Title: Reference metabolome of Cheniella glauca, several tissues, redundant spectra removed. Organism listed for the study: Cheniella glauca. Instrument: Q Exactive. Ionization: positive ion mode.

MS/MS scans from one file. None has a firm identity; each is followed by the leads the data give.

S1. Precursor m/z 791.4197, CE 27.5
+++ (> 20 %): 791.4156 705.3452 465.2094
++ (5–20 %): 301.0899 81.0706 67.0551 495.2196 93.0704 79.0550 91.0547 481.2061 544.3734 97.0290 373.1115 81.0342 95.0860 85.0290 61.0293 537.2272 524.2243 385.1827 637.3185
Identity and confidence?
Likely formula C40H64O14 ([M+Na]+, ion C40H64NaO14+). (p = 0.79).
Fragment ions: 61.0293: C2H5O2+; 67.0551: C5H7+; 79.0550: C6H7+; 81.0342: C5H5O+; 81.0706: C6H9+; 85.0290: C4H5O2+; 91.0547: C7H7+; 93.0704: C7H9+; 95.0860: C7H11+; 97.0290: C5H5O2+; 301.0899: C11H18NaO8+; 373.1115: C14H22NaO10+; 385.1827: C17H30NaO8+; 465.2094: C22H34NaO9+; 481.2061: C24H33O10+; 495.2196: C23H36NaO10+; 544.3734: C31H53NaO6+•; 637.3185: C31H50NaO12+; 705.3452: C35H54NaO13+ (C5H10O lost); 791.4156: C40H64NaO14+ (precursor)

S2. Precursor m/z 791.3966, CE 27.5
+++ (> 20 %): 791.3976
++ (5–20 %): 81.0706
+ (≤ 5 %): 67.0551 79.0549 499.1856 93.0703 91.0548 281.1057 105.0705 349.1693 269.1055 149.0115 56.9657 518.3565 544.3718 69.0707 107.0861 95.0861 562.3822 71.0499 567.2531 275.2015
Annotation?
Fragments with one fitting formula: 93.0703 C7H9+. No formula scored well. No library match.

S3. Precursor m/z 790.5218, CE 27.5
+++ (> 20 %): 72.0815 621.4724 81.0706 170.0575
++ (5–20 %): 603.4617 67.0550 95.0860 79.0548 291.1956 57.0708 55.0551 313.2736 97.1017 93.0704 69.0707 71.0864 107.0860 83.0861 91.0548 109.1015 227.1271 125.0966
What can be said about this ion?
Fragments with one fitting formula: 109.1015 C8H13+, 95.0860 C7H11+. No formula scored well. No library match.

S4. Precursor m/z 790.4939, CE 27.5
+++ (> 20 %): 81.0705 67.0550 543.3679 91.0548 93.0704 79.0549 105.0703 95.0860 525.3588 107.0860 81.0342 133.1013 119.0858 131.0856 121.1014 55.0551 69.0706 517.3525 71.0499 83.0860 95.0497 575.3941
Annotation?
Fragments with one fitting formula: 133.1013 C10H13+, 131.0856 C10H11+, 121.1014 C9H13+, 119.0858 C9H11+, 107.0860 C8H11+, 105.0703 C8H9+, 95.0860 C7H11+. No formula scored well. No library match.

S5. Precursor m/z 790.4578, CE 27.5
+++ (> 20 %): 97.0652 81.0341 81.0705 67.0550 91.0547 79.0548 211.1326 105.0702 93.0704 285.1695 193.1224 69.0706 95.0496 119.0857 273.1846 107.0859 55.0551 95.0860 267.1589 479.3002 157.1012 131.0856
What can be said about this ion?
Fragments with one fitting formula: 157.1012 C12H13+, 131.0856 C10H11+, 119.0857 C9H11+, 107.0859 C8H11+, 105.0702 C8H9+, 97.0652 C6H9O+, 95.0860 C7H11+, 95.0496 C6H7O+, 93.0704 C7H9+. No formula scored well. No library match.

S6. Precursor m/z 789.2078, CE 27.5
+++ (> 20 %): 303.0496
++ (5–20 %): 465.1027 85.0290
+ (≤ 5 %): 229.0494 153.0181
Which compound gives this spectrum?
Likely formula C33H40O22 ([M+H]+, ion C33H41O22+). (p = 0.99).
Fragment ions: 85.0290: C4H5O2+; 303.0496: C15H11O7+; 465.1027: C21H21O12+
Chance of each structure for C33H40O22 [M+H]+: O=c1c(OC2OC(CO)C(O)C(O)C2OC2OC(CO)C(O)C(O)C2O)c(-c2ccc(O)c(O)c2)oc2cc(OC3OC(CO)C(O)C(O)C3O)cc(O)c12 (7%); O=c1c(OC2OC(CO)C(O)C(O)C2O)c(-c2ccc(O)c(O)c2)oc2cc(OC3OC(CO)C(OC4OC(CO)C(O)C(O)C4O)C(O)C3O)cc(O)c12 (3%); Quercetin 3-sophorotrioside, O=c1c(OC2OC(CO)C(O)C(O)C2OC2OC(CO)C(O)C(O)C2OC2OC(CO)C(O)C(O)C2O)c(-c2ccc(O)c(O)c2)oc2cc(O)cc(O)c12 (3%); something else (87%)

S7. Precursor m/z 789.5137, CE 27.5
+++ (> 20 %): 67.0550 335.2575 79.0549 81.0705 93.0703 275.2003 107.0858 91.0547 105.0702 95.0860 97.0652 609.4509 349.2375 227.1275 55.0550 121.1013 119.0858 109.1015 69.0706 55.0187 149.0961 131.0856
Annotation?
Precursor loses C6H12O6 to 609.4509. Fragments with one fitting formula: 149.0961 C10H13O+, 131.0856 C10H11+, 121.1013 C9H13+, 119.0858 C9H11+, 109.1015 C8H13+, 107.0858 C8H11+, 105.0702 C8H9+, 97.0652 C6H9O+, 93.0703 C7H9+, 91.0547 C7H7+. No formula scored well. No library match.

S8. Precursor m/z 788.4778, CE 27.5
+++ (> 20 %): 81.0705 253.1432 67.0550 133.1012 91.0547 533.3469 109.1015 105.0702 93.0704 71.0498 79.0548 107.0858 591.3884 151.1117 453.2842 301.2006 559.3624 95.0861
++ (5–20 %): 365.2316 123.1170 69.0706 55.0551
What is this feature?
Fragments with one fitting formula: 151.1117 C10H15O+, 133.1012 C10H13+, 123.1170 C9H15+, 109.1015 C8H13+, 107.0858 C8H11+, 105.0702 C8H9+, 93.0704 C7H9+. No formula scored well. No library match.

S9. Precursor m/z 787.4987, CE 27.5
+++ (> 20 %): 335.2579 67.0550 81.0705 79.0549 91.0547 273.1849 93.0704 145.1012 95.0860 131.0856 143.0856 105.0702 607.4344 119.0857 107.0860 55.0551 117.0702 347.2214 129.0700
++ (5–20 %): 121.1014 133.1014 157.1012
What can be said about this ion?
Precursor loses C6H12O6 to 607.4344. Fragments with one fitting formula: 157.1012 C12H13+, 145.1012 C11H13+, 143.0856 C11H11+, 133.1014 C10H13+, 131.0856 C10H11+, 129.0700 C10H9+, 121.1014 C9H13+, 119.0857 C9H11+, 117.0702 C9H9+, 107.0860 C8H11+, 105.0702 C8H9+. No formula scored well. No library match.

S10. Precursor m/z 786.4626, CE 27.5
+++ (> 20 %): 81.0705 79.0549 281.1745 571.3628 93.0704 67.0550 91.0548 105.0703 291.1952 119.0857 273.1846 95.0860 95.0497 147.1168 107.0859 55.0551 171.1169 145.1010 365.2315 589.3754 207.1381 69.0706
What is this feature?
Ion formula probably C40H68NO14+. (p = 0.76).
Fragment ions: 55.0551: C4H7+; 67.0550: C5H7+; 69.0706: C5H9+; 79.0549: C6H7+; 81.0705: C6H9+; 91.0548: C7H7+; 93.0704: C7H9+; 95.0497: C6H7O+; 95.0860: C7H11+; 105.0703: C8H9+; 107.0859: C8H11+; 119.0857: C9H11+; 145.1010: C11H13+; 147.1168: C11H15+; 171.1169: C13H15+; 207.1381: C13H19O2+; 273.1846: C18H25O2+; 281.1745: C16H25O4+; 291.1952: C18H27O3+; 365.2315: C21H33O5+; 589.3754: C37H51NO5+•

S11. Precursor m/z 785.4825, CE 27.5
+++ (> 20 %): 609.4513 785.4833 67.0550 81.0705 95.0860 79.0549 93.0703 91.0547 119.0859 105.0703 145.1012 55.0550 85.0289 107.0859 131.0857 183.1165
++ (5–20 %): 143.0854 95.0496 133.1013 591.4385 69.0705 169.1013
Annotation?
Precursor loses C6H8O6 to 609.4513. Fragments with one fitting formula: 169.1013 C13H13+, 145.1012 C11H13+, 143.0854 C11H11+, 133.1013 C10H13+, 131.0857 C10H11+, 119.0859 C9H11+, 107.0859 C8H11+, 105.0703 C8H9+, 95.0860 C7H11+, 95.0496 C6H7O+, 93.0703 C7H9+. No formula scored well. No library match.

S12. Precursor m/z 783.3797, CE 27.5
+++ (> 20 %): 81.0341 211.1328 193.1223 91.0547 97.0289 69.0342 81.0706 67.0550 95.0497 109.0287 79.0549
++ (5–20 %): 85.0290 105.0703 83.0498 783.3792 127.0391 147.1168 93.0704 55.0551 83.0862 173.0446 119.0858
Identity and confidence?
Fragments with one fitting formula: 173.0446 C7H9O5+, 147.1168 C11H15+, 127.0391 C6H7O3+, 119.0858 C9H11+, 109.0287 C6H5O2+, 105.0703 C8H9+, 97.0289 C5H5O2+. No formula scored well. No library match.

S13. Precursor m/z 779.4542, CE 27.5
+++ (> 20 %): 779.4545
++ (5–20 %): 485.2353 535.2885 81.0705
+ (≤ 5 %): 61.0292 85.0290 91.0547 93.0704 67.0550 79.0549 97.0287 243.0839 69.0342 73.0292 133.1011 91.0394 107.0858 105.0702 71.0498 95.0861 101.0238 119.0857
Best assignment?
Fragments with one fitting formula: 133.1011 C10H13+, 119.0857 C9H11+, 107.0858 C8H11+, 105.0702 C8H9+, 101.0238 C4H5O3+, 97.0287 C5H5O2+, 91.0547 C7H7+, 91.0394 C3H7O3+. No formula scored well. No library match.

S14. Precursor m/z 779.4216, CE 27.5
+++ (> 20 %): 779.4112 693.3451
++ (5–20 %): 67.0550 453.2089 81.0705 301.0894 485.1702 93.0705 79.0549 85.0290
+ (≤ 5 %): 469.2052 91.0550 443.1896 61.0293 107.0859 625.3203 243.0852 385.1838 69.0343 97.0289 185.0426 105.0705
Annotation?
Ion formula probably C39H64NaO14+. (p = 0.56).
Fragment ions: 61.0293: C2H5O2+; 67.0550: C5H7+; 69.0343: C4H5O+; 79.0549: C6H7+; 81.0705: C6H9+; 85.0290: C4H5O2+; 91.0550: C7H7+; 93.0705: C7H9+; 97.0289: C5H5O2+; 105.0705: C8H9+; 107.0859: C8H11+; 185.0426: C6H10NaO5+; 301.0894: C11H18NaO8+; 385.1838: C17H30NaO8+; 443.1896: C19H32NaO10+; 453.2089: C21H34NaO9+; 469.2052: C21H34NaO10+; 693.3451: C34H54NaO13+ (C5H10O lost); 779.4112: C39H64NaO14+ (precursor)
Chance of each structure for C39H64O14 [M+Na]+: Anemarrhenasaponin a2, CC1CCC2(OC1)OC1CC3C4CCC5CC(OC6OC(CO)C(O)C(O)C6OC6OC(CO)C(O)C(O)C6O)C(O)CC5(C)C4CCC3(C)C1C2C (13%); C=C(CCC1(O)OC2CC3C4CCC5CC(O)CC(OC6OC(C)C(O)C(O)C6O)C5(C)C4CCC3(C)C2C1C)COC1OC(CO)C(O)C(O)C1O (9%); CC1CCC2(OC1)OC1C(O)C3C4CCC5CC(OC6OC(CO)C(O)C(O)C6OC6OC(CO)C(O)C(O)C6O)CCC5(C)C4CCC3(C)C1C2C (4%); something else (74%)

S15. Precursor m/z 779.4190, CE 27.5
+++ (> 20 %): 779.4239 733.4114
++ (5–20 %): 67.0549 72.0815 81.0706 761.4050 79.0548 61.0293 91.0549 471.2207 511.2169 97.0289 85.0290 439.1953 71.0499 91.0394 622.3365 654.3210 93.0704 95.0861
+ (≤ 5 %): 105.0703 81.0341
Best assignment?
Fragments with one fitting formula: 105.0703 C8H9+, 91.0394 C3H7O3+. No formula scored well. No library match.

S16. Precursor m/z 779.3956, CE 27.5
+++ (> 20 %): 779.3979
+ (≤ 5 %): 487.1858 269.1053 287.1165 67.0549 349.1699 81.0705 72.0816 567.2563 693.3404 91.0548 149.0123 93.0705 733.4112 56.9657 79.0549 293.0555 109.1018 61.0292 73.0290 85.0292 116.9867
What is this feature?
No formula scored well. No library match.

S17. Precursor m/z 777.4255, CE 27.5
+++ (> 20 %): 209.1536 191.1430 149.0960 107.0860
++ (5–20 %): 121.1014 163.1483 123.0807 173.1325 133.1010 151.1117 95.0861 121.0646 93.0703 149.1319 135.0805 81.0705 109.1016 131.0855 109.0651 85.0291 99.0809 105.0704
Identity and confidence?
Fragments with one fitting formula: 173.1325 C13H17+, 163.1483 C12H19+, 151.1117 C10H15O+, 149.0960 C10H13O+, 135.0805 C9H11O+, 133.1010 C10H13+, 131.0855 C10H11+, 123.0807 C8H11O+, 121.1014 C9H13+, 121.0646 C8H9O+, 109.1016 C8H13+, 109.0651 C7H9O+, 107.0860 C8H11+, 99.0809 C6H11O+, 93.0703 C7H9+. No formula scored well. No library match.

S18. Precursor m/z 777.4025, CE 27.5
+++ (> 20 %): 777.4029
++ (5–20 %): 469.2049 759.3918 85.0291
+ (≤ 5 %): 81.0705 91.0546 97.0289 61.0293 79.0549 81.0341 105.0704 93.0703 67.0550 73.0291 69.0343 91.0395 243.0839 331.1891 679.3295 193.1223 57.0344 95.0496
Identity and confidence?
Precursor loses H2O to 759.3918. Fragments with one fitting formula: 97.0289 C5H5O2+, 95.0496 C6H7O+, 93.0703 C7H9+, 91.0546 C7H7+. No formula scored well. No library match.

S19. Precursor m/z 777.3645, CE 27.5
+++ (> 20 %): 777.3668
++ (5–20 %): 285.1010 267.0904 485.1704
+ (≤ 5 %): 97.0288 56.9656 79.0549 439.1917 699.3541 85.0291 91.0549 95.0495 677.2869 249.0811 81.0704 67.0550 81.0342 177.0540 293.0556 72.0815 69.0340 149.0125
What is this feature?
Fragments with one fitting formula: 97.0288 C5H5O2+, 95.0495 C6H7O+, 81.0704 C6H9+. No formula scored well. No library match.

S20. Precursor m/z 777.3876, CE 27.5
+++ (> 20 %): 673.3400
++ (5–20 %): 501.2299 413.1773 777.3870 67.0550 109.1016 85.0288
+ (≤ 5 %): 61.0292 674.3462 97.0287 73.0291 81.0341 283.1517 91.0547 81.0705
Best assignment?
Ion formula probably C35H62NaO17+. (p = 0.59).
Fragment ions: 61.0292: C2H5O2+; 67.0550: C5H7+; 73.0291: C3H5O2+; 85.0288: C4H5O2+; 97.0287: C5H5O2+; 109.1016: C8H13+; 413.1773: C18H30NaO9+; 501.2299: C22H38NaO11+; 673.3400: C31H54NaO14+; 777.3870: C35H62NaO17+ (precursor)

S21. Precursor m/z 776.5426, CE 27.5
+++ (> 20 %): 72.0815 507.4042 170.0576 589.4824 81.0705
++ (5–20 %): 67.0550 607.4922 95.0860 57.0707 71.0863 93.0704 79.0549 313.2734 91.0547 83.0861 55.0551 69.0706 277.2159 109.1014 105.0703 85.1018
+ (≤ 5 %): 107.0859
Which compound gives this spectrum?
Fragments with one fitting formula: 109.1014 C8H13+, 105.0703 C8H9+, 95.0860 C7H11+. No formula scored well. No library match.

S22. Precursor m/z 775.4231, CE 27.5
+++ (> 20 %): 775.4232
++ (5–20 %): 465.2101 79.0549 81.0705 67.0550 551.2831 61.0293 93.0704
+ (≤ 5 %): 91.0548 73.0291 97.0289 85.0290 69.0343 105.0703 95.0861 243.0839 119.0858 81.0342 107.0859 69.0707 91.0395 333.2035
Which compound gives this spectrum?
Fragments with one fitting formula: 119.0858 C9H11+, 107.0859 C8H11+, 105.0703 C8H9+. No formula scored well. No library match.
